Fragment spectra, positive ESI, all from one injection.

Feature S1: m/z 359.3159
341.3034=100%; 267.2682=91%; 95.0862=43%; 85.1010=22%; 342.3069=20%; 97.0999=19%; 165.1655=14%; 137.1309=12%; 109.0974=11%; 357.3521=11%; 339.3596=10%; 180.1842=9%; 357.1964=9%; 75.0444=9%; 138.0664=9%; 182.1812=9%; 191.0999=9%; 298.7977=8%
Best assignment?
Likely formula C21H42O4 ([M+H]+, ion C21H43O4+). This scan alone may not settle the call. tR 7.8 min.

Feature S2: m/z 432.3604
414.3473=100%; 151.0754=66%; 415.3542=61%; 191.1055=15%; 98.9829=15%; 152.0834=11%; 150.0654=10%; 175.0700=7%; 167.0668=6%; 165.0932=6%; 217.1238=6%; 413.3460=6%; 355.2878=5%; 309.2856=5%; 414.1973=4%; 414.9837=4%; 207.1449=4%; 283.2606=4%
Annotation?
Tentative composition C26H46N3O2+. This scan alone may not settle the call. tR 7.8 min.

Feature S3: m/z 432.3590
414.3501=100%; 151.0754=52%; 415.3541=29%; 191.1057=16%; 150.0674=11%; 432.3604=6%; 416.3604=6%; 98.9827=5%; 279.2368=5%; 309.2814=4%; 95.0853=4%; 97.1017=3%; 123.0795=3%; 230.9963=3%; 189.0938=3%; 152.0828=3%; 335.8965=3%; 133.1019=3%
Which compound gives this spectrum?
Tentative composition C26H46N3O2+. This scan alone may not settle the call. tR 7.8 min.

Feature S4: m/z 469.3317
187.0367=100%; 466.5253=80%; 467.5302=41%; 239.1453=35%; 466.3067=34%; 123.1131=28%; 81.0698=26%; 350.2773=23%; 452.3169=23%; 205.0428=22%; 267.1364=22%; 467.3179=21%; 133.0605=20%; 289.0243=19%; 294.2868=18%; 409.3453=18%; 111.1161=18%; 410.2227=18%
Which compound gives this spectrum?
Tentative composition C30H45O4+. This scan alone may not settle the call. tR 7.8 min.

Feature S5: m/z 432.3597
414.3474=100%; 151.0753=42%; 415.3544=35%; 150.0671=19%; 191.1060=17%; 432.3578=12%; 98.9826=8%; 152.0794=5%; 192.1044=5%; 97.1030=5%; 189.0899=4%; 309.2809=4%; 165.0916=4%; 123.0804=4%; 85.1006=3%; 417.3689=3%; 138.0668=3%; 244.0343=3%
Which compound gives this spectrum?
Tentative composition C26H46N3O2+. This scan alone may not settle the call. tR 7.8 min.

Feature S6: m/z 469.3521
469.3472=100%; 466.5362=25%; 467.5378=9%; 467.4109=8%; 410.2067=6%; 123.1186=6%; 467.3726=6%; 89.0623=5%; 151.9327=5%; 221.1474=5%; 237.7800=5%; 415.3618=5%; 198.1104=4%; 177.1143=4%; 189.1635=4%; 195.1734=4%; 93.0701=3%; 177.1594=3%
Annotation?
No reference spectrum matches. No formula scored well. Fragments with one fitting formula: 93.0701 C7H9+. tR 7.9 min.

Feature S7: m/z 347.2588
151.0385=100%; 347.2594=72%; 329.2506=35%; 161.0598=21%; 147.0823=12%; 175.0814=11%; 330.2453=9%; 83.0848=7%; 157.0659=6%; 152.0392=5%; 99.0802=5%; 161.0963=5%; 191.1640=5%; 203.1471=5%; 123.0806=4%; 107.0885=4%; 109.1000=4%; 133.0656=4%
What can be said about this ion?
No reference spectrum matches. No formula scored well. Fragments with one fitting formula: 99.0802 C6H11O+, 83.0848 C6H11+. tR 7.9 min.

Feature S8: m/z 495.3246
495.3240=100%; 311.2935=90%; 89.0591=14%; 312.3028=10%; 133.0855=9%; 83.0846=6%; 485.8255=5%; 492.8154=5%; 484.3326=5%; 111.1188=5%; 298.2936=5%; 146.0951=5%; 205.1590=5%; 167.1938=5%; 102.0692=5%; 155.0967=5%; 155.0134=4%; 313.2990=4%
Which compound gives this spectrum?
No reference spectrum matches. No formula scored well. Fragments with one fitting formula: 89.0591 C4H9O2+, 83.0846 C6H11+. Commonly read as 89.0591 (polyethylene glycol unit), though other structures fit. tR 7.9 min.

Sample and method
Sample origin: Homo sapiens
Mass spectrometer: maXis
Study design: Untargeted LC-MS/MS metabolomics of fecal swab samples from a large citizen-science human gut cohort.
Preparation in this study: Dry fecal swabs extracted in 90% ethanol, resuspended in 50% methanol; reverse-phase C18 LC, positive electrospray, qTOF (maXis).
Material: feces
Clinical group: healthy
Extract: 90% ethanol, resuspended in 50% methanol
Dataset: AmericanGut3K dataset
